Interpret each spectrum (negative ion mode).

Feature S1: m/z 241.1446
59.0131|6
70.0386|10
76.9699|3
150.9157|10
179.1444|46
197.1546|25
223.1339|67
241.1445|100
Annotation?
Tentatively the lipid FA 13:2;O2 (C13H22O4, [M-H]-). Estimated probability 0.57.
Fragment ions: m/z 59.0131 C2H3O2-; m/z 179.1444 C12H19O- (CH2O3 lost); m/z 197.1546 C12H21O2- (CO2 lost); m/z 223.1339 C13H19O3- (H2O lost); m/z 241.1445 precursor

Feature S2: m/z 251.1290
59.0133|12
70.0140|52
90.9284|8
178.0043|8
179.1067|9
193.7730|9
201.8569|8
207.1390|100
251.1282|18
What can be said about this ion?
C14H19O4-; most likely C14H20O4 as [M-H]-. No structure assigned. Estimated probability 0.88.
Fragment ions: m/z 59.0133 C2H3O2-; m/z 179.1067 C11H15O2- (C3H4O2 lost); m/z 207.1390 C13H19O2- (CO2 lost); m/z 251.1282 precursor

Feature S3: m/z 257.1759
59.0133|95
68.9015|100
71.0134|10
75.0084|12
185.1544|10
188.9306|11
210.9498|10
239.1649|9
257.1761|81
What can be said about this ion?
C14H25O4-; most likely C14H26O4 as [M-H]-. No structure assigned.

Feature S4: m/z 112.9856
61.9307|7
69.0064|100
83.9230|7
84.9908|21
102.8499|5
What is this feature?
Tentative composition C2F3O2-. Some main peaks are unassigned, so the spectrum may be mixed.

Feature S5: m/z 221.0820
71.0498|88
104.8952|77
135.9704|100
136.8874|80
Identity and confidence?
C12H13O4-; most likely C12H14O4 as [M-H]-. No structure assigned. Some main peaks are unassigned, so the spectrum may be mixed.

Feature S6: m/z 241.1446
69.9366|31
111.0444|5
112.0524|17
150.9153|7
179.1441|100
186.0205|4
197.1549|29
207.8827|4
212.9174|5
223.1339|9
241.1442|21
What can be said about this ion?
Tentatively the lipid FA 13:2;O2 (C13H22O4, [M-H]-). Estimated probability 0.54.
Fragment ions: m/z 111.0444 C6H7O2-; m/z 179.1441 C12H19O- (CH2O3 lost); m/z 197.1549 C12H21O2- (CO2 lost); m/z 223.1339 C13H19O3- (H2O lost); m/z 241.1442 precursor

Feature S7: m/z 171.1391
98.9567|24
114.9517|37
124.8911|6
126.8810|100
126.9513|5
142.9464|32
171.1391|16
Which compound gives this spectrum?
Tentative composition C10H19O2-. This spectrum alone may not be enough to confirm it. Some main peaks are unassigned, so the spectrum may be mixed.

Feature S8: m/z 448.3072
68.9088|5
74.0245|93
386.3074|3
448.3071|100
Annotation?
[M-H]- of C26H43NO5; probably Glycoursodeoxycholic acid, CC(CCC(=O)NCC(=O)O)C1CCC2C3C(O)CC4CC(O)CCC4(C)C3CCC12C or a near isomer. Likely class: Steroids and steroid derivatives. Estimated probability 0.84.
Fragment ions: m/z 74.0245 C2H4NO2-; m/z 448.3071 precursor
Structure candidates for C26H43NO5 [M-H]-, most likely first: glycodeoxycholic acid, CC(CCC(=O)NCC(=O)O)C1CCC2C3CCC4CC(O)CCC4(C)C3CC(O)C12C 30%; Glycoursodeoxycholic acid, CC(CCC(=O)NCC(=O)O)C1CCC2C3C(O)CC4CC(O)CCC4(C)C3CCC12C 17%; Glycohyodeoxycholic acid, CC(CCC(=O)NCC(=O)O)C1CCC2C3CC(O)C4CC(O)CCC4(C)C3CCC12C 15%; none of these 38%

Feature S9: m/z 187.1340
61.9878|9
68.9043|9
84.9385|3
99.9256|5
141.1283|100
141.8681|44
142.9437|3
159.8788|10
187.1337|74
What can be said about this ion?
Precursor loses CH2O2 to 141.1283.

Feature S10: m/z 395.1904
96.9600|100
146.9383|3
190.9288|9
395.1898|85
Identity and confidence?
Formula candidates: C21H31O5S- 0.14.

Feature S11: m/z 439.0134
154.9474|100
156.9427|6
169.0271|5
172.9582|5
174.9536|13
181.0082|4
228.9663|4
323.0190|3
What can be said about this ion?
Reads as inorganic or metal-containing ion. Estimated probability 0.80.

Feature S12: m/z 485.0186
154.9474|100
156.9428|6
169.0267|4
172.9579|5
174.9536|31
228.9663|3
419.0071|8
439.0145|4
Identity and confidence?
Reads as inorganic or metal-containing ion. Estimated probability 0.80.

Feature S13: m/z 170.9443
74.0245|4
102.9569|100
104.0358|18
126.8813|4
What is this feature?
Reads as inorganic or metal-containing ion. Estimated probability 0.80.

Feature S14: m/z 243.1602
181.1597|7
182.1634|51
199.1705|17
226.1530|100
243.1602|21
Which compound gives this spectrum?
C13H23O4-; most likely C13H24O4 as [M-H]-. No structure assigned. Some main peaks are unassigned, so the spectrum may be mixed.

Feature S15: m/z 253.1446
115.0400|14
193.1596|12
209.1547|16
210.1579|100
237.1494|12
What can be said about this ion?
C14H21O4-; most likely C14H22O4 as [M-H]-. No structure assigned. Some main peaks are unassigned, so the spectrum may be mixed.

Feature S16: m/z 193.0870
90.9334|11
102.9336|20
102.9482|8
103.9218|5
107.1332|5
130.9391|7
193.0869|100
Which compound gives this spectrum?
Tentative composition C11H13O3-.

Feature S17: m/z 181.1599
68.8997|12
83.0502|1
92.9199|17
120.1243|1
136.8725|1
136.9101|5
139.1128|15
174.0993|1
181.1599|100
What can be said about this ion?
C12H21O-; most likely C12H22O as [M-H]-. No structure assigned.

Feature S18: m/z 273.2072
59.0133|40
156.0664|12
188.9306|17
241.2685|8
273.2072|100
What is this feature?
C15H29O4-; most likely C15H30O4 as [M-H]-. No structure assigned. Estimated probability 0.87.
Fragment ions: m/z 59.0133 C2H3O2-; m/z 273.2072 precursor

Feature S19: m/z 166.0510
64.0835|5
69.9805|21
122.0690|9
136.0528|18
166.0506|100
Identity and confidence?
C8H8NO3-; most likely C8H9NO3 as [M-H]-. No structure assigned.

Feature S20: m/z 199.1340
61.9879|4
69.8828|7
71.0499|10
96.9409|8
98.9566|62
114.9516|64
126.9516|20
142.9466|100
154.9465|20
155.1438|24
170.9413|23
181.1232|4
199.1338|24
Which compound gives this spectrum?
Tentative composition C11H19O3-. Some main peaks are unassigned, so the spectrum may be mixed.

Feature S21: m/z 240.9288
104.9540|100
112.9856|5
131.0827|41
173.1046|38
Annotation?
Unassigned.

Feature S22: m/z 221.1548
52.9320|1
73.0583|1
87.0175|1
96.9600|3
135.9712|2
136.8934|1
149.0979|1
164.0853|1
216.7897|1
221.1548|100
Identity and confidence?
Tentative composition C14H21O2-.

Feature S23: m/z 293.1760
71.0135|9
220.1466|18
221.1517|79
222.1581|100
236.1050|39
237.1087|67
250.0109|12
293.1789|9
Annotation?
Tentative composition C17H25O4-. This spectrum alone may not be enough to confirm it. Some main peaks are unassigned, so the spectrum may be mixed.

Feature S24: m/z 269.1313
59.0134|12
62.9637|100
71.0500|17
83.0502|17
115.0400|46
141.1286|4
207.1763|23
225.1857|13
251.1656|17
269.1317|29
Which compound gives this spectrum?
Formula candidates: C14H22O3P- 0.80. Top candidate: [M-H]- of C14H23O3P.

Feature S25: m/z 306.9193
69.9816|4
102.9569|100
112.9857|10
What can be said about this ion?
Reads as inorganic or metal-containing ion. Estimated probability 0.80.

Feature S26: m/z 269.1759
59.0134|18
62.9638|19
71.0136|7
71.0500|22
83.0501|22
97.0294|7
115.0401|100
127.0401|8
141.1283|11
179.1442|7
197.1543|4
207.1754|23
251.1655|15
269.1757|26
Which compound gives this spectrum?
Tentatively the lipid FA 15:2;O2 (C15H26O4, [M-H]-). Estimated probability 0.55.
Fragment ions: m/z 59.0134 C2H3O2-; m/z 71.0136 C3H3O2-; m/z 71.0500 C4H7O-; m/z 83.0501 C5H7O-; m/z 97.0294 C5H5O2-; m/z 115.0401 C5H7O3-; m/z 127.0401 C6H7O3-; m/z 141.1283 C9H17O-; m/z 179.1442 C12H19O- (C3H6O3 lost); m/z 197.1543 C12H21O2- (C3H4O2 lost); m/z 207.1754 C14H23O- (CH2O3 lost); m/z 251.1655 C15H23O3- (H2O lost); m/z 269.1757 precursor

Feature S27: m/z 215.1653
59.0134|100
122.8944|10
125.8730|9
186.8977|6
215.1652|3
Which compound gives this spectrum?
[M-H]- of C12H24O3; probably 3-hydroxylauric acid, CCCCCCCCCC(O)CC(=O)O or a near isomer. Estimated probability 0.79.
Fragment ions: m/z 59.0134 C2H3O2-; m/z 215.1652 precursor
Structure candidates for C12H24O3 [M-H]-, most likely first: 3-hydroxylauric acid, CCCCCCCCCC(O)CC(=O)O 79%; none of these 21%

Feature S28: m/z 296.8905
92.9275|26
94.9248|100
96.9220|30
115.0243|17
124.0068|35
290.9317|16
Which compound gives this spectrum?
Reads as inorganic or metal-containing ion. Estimated probability 0.80.

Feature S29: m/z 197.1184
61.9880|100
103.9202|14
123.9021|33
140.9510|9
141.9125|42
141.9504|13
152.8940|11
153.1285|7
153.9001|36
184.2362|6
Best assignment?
Tentative composition C11H17O3-. Some main peaks are unassigned, so the spectrum may be mixed.
